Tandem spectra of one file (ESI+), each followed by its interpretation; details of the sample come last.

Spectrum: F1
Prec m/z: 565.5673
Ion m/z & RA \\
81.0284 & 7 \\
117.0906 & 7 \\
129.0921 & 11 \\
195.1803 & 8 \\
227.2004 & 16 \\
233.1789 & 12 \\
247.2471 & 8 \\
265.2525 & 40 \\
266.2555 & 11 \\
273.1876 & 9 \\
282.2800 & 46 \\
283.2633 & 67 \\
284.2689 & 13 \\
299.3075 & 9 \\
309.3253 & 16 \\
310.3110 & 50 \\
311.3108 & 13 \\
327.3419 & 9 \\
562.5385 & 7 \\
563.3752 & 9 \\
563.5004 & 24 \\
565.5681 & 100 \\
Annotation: Ion formula probably C36H73N2O2+. Retention 546 s.
Ranked candidates for C36H72N2O2 [M+H]+: N-[2-(hexadecanoylamino)ethyl]octadecanamide, CCCCCCCCCCCCCCCCCC(=O)NCCNC(=O)CCCCCCCCCCCCCCC: 20%; N-[4-(hexadecanoylamino)butyl]hexadecanamide, CCCCCCCCCCCCCCCC(=O)NCCCCNC(=O)CCCCCCCCCCCCCCC: 8%; other: 72%
Peaks: 117.0906 C6H13O2+; 227.2004 C14H27O2+; 265.2525 C18H33O+; 282.2800 C18H36NO+; 283.2633 C18H35O2+; 309.3253 C20H41N2+; 310.3110 C20H40NO+; 565.5681 C36H73N2O2+ precursor

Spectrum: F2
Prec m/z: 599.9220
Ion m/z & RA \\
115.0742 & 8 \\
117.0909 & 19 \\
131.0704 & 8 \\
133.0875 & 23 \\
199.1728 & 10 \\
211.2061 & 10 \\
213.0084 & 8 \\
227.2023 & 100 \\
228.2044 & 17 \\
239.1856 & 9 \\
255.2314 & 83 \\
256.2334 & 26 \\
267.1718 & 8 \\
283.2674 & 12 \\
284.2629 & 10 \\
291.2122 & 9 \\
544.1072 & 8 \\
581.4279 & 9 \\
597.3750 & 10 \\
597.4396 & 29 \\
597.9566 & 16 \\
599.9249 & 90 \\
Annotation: Fragments with one fitting formula: 131.0704 C6H11O3+. Retention 551 s.

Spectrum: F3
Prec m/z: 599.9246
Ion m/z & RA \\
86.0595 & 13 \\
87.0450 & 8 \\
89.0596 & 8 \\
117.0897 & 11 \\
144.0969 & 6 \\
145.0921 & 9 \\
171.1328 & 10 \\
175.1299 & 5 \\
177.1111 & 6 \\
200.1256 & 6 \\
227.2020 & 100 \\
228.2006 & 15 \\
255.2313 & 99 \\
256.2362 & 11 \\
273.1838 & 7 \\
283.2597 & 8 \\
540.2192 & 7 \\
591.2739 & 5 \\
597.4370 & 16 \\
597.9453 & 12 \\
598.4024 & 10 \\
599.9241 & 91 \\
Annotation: Fragments with one fitting formula: 89.0596 C4H9O2+, 86.0595 C4H8NO+. Retention 550 s.

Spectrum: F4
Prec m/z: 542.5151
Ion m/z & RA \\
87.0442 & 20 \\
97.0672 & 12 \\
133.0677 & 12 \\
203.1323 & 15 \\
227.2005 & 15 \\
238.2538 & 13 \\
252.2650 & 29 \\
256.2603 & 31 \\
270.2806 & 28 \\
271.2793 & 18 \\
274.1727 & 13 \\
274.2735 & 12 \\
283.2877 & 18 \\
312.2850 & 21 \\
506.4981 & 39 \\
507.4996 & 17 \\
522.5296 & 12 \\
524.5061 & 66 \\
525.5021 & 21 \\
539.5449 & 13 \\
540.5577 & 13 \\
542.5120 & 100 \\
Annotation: Ion formula C33H68NO4+; adduct and structure open. Retention 550 s.

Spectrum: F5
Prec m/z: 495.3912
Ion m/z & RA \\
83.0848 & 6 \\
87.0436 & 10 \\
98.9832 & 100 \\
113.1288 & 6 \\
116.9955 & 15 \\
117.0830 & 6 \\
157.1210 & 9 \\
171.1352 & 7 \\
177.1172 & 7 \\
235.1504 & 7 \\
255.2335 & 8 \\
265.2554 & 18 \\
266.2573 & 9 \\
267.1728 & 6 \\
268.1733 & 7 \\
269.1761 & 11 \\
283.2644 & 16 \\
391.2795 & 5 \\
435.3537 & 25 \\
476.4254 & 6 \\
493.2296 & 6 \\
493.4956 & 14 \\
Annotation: Fragments with one fitting formula: 87.0436 C4H7O2+, 83.0848 C6H11+. Retention 547 s.

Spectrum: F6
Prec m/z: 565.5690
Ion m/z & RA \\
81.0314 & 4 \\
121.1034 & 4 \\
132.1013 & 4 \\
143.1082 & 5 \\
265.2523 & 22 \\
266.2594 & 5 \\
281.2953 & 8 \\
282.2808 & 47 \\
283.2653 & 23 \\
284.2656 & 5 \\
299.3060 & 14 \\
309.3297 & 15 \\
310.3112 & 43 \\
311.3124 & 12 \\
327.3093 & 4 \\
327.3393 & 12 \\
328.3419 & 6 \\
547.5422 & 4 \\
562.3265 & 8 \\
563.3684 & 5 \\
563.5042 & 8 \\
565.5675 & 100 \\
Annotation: Ion formula C36H73N2O2+; adduct and structure open. A better scan would help confirm this. Retention 548 s.

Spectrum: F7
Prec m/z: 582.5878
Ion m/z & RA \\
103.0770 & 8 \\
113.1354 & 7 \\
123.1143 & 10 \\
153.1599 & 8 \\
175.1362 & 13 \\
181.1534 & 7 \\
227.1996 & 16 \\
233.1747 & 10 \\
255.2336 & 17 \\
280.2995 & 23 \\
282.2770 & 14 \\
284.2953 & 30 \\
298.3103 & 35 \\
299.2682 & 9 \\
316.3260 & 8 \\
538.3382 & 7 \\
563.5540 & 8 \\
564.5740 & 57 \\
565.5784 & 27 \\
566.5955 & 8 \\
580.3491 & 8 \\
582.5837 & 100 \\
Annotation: Losses from the precursor: H2O to 564.5740. Retention 548 s.

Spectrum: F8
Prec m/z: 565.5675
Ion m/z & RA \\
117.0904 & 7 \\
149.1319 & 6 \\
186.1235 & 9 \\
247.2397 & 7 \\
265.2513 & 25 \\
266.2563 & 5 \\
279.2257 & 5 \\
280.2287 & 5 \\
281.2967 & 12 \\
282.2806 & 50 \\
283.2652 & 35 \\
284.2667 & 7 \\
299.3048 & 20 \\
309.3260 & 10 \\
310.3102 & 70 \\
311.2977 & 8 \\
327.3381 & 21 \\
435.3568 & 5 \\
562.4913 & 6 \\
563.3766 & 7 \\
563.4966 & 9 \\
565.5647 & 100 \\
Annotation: Ion formula probably C36H73N2O2+. A better scan would help confirm this. Retention 547 s.
Ranked candidates for C36H72N2O2 [M+H]+: N-[2-(hexadecanoylamino)ethyl]octadecanamide, CCCCCCCCCCCCCCCCCC(=O)NCCNC(=O)CCCCCCCCCCCCCCC: 27%; N-[4-(hexadecanoylamino)butyl]hexadecanamide, CCCCCCCCCCCCCCCC(=O)NCCCCNC(=O)CCCCCCCCCCCCCCC: 15%; other: 58%
Peaks: 117.0904 C6H13O2+; 149.1319 C11H17+; 265.2513 C18H33O+; 299.3048 C18H39N2O+; 309.3260 C20H41N2+; 310.3102 C20H40NO+; 327.3381 C20H43N2O+; 565.5647 C36H73N2O2+ precursor

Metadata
Organism or sample type: Homo sapiens
Mass spectrometer: maXis
Study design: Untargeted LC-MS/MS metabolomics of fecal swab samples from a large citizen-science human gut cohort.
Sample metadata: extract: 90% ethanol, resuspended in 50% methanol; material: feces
Data set: AmericanGut3K dataset
Keywords: Fecal
Repository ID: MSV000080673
